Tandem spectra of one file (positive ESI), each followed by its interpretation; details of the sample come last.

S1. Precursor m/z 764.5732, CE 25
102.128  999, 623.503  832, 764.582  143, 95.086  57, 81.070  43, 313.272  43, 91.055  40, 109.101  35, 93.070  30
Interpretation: Small ions: 102.128 C6H16N+, 95.086 C7H11+. The spectrum may be mixed. Retention 812 s.

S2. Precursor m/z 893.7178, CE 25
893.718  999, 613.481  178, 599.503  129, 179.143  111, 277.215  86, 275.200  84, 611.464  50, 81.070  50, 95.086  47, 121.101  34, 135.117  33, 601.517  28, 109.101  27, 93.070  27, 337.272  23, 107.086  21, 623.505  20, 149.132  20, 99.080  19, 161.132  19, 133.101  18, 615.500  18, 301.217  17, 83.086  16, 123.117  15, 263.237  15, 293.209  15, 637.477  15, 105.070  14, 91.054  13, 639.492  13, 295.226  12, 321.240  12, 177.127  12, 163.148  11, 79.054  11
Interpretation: Best ion formula, uncertain: C55H98NaO7+. Retention 812 s.
Peak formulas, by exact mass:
- 79.054 = C6H7+
- 81.070 = C6H9+
- 83.086 = C6H11+
- 91.054 = C7H7+
- 93.070 = C7H9+
- 95.086 = C7H11+
- 99.080 = C6H11O+
- 105.070 = C8H9+
- 107.086 = C8H11+
- 109.101 = C8H13+
- 121.101 = C9H13+
- 123.117 = C9H15+
- 133.101 = C10H13+
- 135.117 = C10H15+
- 149.132 = C11H17+
- 161.132 = C12H17+
- 163.148 = C12H19+
- 177.127 = C12H17O+
- 179.143 = C12H19O+
- 263.237 = C18H31O+
- 275.200 = C18H27O2+
- 277.215 = C16H30NaO2+
- 293.209 = C16H30NaO3+
- 295.226 = C16H32NaO3+
- 301.217 = C20H29O2+
- 321.240 = C18H34NaO3+
- 337.272 = C19H38NaO3+
- 601.517 = C37H70NaO4+
- 611.464 = C37H64NaO5+
- 615.500 = C39H67O5+
- 893.718 = C55H98NaO7+ (precursor)

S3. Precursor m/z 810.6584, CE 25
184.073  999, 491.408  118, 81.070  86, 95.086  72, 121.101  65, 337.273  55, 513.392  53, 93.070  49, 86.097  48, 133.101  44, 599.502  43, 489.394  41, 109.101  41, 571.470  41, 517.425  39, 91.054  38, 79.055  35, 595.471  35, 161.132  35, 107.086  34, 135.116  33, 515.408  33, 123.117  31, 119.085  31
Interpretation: Small ions: 121.101 C9H13+, 95.086 C7H11+, 81.070 C6H9+. Retention 813 s.

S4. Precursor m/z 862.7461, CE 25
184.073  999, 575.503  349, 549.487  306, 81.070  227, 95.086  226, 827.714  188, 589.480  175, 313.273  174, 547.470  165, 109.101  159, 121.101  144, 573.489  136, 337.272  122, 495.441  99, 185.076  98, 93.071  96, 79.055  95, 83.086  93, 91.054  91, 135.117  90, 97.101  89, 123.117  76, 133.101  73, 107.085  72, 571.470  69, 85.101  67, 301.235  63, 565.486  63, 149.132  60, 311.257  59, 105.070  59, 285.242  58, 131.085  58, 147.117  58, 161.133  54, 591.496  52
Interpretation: Neutral losses: H2O + NH3 to 827.714. Small ions: 161.133 C12H17+, 149.132 C11H17+, 147.117 C11H15+, 135.117 C10H15+, 133.101 C10H13+, 131.085 C10H11+, 123.117 C9H15+, 121.101 C9H13+, 109.101 C8H13+, 107.085 C8H11+, 105.070 C8H9+, 97.101 C7H13+, 95.086 C7H11+, 93.071 C7H9+, 91.054 C7H7+, 85.101 C6H13+, 83.086 C6H11+, 81.070 C6H9+, 79.055 C6H7+. Retention 814 s.

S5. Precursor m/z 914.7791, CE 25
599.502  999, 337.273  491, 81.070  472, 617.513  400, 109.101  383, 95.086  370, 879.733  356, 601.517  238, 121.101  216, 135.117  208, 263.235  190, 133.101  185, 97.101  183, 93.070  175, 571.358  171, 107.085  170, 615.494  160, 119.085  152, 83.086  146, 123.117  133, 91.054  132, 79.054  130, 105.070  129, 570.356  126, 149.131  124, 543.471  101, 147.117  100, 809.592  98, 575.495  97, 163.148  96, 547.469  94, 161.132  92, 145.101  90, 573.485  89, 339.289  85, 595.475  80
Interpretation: C57H104NO7+; most likely C57H100O7 as [M+NH4]+. No structure assigned. Retention 814 s.
Peak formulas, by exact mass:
- 79.054 = C6H7+
- 81.070 = C6H9+
- 83.086 = C6H11+
- 91.054 = C7H7+
- 93.070 = C7H9+
- 95.086 = C7H11+
- 97.101 = C7H13+
- 105.070 = C8H9+
- 107.085 = C8H11+
- 109.101 = C8H13+
- 119.085 = C9H11+
- 121.101 = C9H13+
- 123.117 = C9H15+
- 133.101 = C10H13+
- 135.117 = C10H15+
- 145.101 = C11H13+
- 147.117 = C11H15+
- 161.132 = C12H17+
- 163.148 = C12H19+
- 339.289 = C21H39O3+
- 599.502 = C39H67O4+
- 617.513 = C39H69O5+

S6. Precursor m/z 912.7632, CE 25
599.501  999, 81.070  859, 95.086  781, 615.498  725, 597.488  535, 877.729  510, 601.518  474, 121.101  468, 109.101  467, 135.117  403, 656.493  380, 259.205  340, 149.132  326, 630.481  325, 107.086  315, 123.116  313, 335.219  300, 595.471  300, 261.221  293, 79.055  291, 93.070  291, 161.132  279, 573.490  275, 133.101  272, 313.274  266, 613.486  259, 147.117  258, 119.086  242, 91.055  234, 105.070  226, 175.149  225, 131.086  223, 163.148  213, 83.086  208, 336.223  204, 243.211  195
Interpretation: The ion is C57H102NO7+. Likely class: Glycerolipids. Retention 815 s.
Peak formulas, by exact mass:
- 79.055 = C6H7+
- 81.070 = C6H9+
- 83.086 = C6H11+
- 91.055 = C7H7+
- 93.070 = C7H9+
- 95.086 = C7H11+
- 105.070 = C8H9+
- 107.086 = C8H11+
- 109.101 = C8H13+
- 119.086 = C9H11+
- 121.101 = C9H13+
- 123.116 = C9H15+
- 131.086 = C10H11+
- 133.101 = C10H13+
- 135.117 = C10H15+
- 147.117 = C11H15+
- 149.132 = C11H17+
- 161.132 = C12H17+
- 163.148 = C12H19+
- 175.149 = C13H19+
- 243.211 = C18H27+
- 259.205 = C18H27O+
- 261.221 = C18H29O+
- 313.274 = C19H37O3+
- 573.490 = C37H65O4+
- 595.471 = C39H63O4+
- 597.488 = C39H65O4+
- 601.518 = C39H69O4+
- 613.486 = C39H65O5+
- 615.498 = C39H67O5+
- 656.493 = C40H66NO6+
- 877.729 = C57H97O6+

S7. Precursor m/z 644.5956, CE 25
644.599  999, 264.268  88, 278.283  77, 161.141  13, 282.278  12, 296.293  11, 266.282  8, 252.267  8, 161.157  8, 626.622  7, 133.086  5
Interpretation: Tentatively the lipid Cer 40:1;O2 (C40H79NO3, [M+Na]+). A better scan would help confirm this. Retention 817 s.
Peak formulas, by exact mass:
- 282.278 = C18H36NO+
- 644.599 = C40H79NNaO3+ (precursor)

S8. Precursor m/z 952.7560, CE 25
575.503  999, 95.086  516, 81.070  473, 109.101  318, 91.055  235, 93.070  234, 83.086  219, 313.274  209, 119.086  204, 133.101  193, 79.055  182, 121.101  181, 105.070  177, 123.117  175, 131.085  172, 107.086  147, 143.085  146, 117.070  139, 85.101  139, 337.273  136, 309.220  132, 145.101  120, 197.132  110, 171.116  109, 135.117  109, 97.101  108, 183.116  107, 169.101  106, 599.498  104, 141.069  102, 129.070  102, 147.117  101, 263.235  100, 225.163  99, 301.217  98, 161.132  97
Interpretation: Best ion formula, uncertain: C57H103NNaO8+. This ion alone may not settle the call. Retention 817 s.
Peak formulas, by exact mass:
- 79.055 = C6H7+
- 81.070 = C6H9+
- 83.086 = C6H11+
- 85.101 = C6H13+
- 91.055 = C7H7+
- 93.070 = C7H9+
- 95.086 = C7H11+
- 97.101 = C7H13+
- 105.070 = C8H9+
- 107.086 = C8H11+
- 109.101 = C8H13+
- 117.070 = C9H9+
- 119.086 = C9H11+
- 121.101 = C9H13+
- 123.117 = C9H15+
- 129.070 = C10H9+
- 131.085 = C10H11+
- 133.101 = C10H13+
- 135.117 = C10H15+
- 141.069 = C11H9+
- 143.085 = C11H11+
- 145.101 = C11H13+
- 147.117 = C11H15+
- 161.132 = C12H17+
- 169.101 = C13H13+
- 171.116 = C13H15+
- 183.116 = C14H15+
- 197.132 = C15H17+
- 263.235 = C16H32NaO+
- 301.217 = C20H29O2+
- 309.220 = C20H30NaO+
- 313.274 = C19H37O3+

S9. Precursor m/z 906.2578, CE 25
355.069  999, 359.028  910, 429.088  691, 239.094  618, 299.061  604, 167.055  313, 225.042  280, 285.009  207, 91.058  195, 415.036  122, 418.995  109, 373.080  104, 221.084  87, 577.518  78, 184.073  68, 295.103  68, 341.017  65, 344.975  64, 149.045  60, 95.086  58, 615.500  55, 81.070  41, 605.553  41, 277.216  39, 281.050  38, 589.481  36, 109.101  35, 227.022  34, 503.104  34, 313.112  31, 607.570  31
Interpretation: Reads as siloxane background ion. Retention 817 s.

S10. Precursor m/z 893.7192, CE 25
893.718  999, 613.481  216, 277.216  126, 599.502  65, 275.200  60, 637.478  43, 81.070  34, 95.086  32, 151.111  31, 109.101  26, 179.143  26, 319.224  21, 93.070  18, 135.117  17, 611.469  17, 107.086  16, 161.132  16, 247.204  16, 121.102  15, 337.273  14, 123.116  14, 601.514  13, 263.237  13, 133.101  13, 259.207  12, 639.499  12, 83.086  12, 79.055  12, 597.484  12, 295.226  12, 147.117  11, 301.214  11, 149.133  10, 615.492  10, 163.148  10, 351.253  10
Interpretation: Small ions: 161.132 C12H17+, 147.117 C11H15+, 135.117 C10H15+, 133.101 C10H13+, 123.116 C9H15+, 121.102 C9H13+, 109.101 C8H13+, 107.086 C8H11+, 95.086 C7H11+, 93.070 C7H9+, 83.086 C6H11+, 81.070 C6H9+, 79.055 C6H7+. Retention 820 s.

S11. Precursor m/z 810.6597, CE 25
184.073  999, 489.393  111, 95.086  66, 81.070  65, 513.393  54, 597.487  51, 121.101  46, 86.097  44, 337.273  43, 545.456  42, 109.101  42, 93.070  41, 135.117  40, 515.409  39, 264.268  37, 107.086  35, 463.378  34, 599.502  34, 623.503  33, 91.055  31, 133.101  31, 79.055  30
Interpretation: Small ions: 95.086 C7H11+, 81.070 C6H9+. Retention 822 s.

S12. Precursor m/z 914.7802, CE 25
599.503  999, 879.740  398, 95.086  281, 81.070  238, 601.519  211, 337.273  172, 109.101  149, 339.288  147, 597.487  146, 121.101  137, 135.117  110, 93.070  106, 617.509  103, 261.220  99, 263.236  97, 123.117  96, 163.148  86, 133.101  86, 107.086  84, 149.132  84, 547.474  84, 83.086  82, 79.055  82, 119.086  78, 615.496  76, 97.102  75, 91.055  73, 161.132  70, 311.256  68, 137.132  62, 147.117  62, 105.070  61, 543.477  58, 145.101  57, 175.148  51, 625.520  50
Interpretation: C57H104NO7+; most likely C57H100O7 as [M+NH4]+. No structure assigned. Likely class: Glycerolipids. Retention 822 s.
Peak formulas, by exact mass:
- 79.055 = C6H7+
- 81.070 = C6H9+
- 83.086 = C6H11+
- 91.055 = C7H7+
- 93.070 = C7H9+
- 95.086 = C7H11+
- 97.102 = C7H13+
- 105.070 = C8H9+
- 107.086 = C8H11+
- 109.101 = C8H13+
- 119.086 = C9H11+
- 121.101 = C9H13+
- 123.117 = C9H15+
- 133.101 = C10H13+
- 135.117 = C10H15+
- 137.132 = C10H17+
- 145.101 = C11H13+
- 147.117 = C11H15+
- 149.132 = C11H17+
- 161.132 = C12H17+
- 163.148 = C12H19+
- 175.148 = C13H19+
- 263.236 = C18H31O+
- 337.273 = C21H37O3+
- 543.477 = C36H63O3+
- 547.474 = C35H63O4+
- 597.487 = C39H65O4+
- 599.503 = C39H67O4+
- 601.519 = C39H69O4+
- 625.520 = C41H69O4+

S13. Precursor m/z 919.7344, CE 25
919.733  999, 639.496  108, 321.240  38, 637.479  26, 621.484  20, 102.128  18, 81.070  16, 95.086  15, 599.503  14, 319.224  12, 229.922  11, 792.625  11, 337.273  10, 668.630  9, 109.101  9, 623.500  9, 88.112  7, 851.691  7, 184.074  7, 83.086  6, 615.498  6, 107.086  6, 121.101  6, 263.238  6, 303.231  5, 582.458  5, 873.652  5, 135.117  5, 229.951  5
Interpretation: Best ion formula, uncertain: C57H100NaO7+. Retention 824 s.
Peak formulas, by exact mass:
- 81.070 = C6H9+
- 83.086 = C6H11+
- 95.086 = C7H11+
- 107.086 = C8H11+
- 109.101 = C8H13+
- 121.101 = C9H13+
- 135.117 = C10H15+
- 263.238 = C18H31O+
- 303.231 = C18H32NaO2+
- 319.224 = C18H32NaO3+
- 321.240 = C18H34NaO3+
- 621.484 = C39H66NaO4+
- 623.500 = C39H68NaO4+
- 637.479 = C39H66NaO5+
- 639.496 = C39H68NaO5+
- 792.625 = C49H85NaO6+•
- 919.733 = C57H100NaO7+ (precursor)

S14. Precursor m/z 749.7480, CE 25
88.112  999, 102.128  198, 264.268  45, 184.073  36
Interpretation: Candidate ion formulas, none certain: C48H97N2O3+ (72% of fragment height). The first would be C48H96N2O3 as [M+H]+. Assuming C48H97N2O3+: assigned ions: 102.128 C6H16N+, 88.112 C5H14N+. Retention 825 s.

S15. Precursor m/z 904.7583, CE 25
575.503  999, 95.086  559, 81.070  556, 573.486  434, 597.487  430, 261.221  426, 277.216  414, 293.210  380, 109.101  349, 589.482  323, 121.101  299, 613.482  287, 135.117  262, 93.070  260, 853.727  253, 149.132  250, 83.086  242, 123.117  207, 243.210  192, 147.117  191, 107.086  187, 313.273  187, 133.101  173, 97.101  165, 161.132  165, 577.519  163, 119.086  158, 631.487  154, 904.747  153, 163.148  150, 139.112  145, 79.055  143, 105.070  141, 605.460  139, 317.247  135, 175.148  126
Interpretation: Best ion formula, uncertain: C55H102NO8+. Retention 825 s.
Peak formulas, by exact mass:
- 79.055 = C6H7+
- 81.070 = C6H9+
- 83.086 = C6H11+
- 93.070 = C7H9+
- 95.086 = C7H11+
- 97.101 = C7H13+
- 105.070 = C8H9+
- 107.086 = C8H11+
- 109.101 = C8H13+
- 119.086 = C9H11+
- 121.101 = C9H13+
- 123.117 = C9H15+
- 133.101 = C10H13+
- 135.117 = C10H15+
- 139.112 = C9H15O+
- 147.117 = C11H15+
- 149.132 = C11H17+
- 161.132 = C12H17+
- 163.148 = C12H19+
- 175.148 = C13H19+
- 243.210 = C18H27+
- 261.221 = C18H29O+
- 277.216 = C18H29O2+
- 313.273 = C19H37O3+
- 317.247 = C21H33O2+
- 573.486 = C37H65O4+
- 575.503 = C37H67O4+
- 577.519 = C37H69O4+
- 589.482 = C37H65O5+

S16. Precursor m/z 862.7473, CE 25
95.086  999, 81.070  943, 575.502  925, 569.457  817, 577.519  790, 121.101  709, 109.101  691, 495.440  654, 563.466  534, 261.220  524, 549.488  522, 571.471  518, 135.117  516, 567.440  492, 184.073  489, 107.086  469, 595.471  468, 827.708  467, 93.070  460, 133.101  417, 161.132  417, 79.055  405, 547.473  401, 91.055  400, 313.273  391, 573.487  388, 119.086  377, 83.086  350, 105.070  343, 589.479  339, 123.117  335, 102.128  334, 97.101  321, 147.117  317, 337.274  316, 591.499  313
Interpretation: Small ions: 161.132 C12H17+, 147.117 C11H15+, 135.117 C10H15+, 133.101 C10H13+, 123.117 C9H15+, 121.101 C9H13+, 119.086 C9H11+, 109.101 C8H13+, 107.086 C8H11+, 105.070 C8H9+, 102.128 C6H16N+, 97.101 C7H13+, 95.086 C7H11+, 93.070 C7H9+, 91.055 C7H7+, 83.086 C6H11+, 81.070 C6H9+, 79.055 C6H7+. Often a marker: 91.055 (benzyl or tropylium); isomers are possible. Retention 826 s.

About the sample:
Mass spectrometer: Thermo Q Exactive Plus Orbitrap
Study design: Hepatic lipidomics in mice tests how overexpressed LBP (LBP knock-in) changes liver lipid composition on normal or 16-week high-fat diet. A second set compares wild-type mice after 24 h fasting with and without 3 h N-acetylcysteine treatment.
Run details: method: positive mode, reversed phase C18; run type: pooled QC; material: Liver; chromatography: Reversed phase; ACQUITY UPLC CSH C18 (100 x 2.1mm,1.7um)
Title: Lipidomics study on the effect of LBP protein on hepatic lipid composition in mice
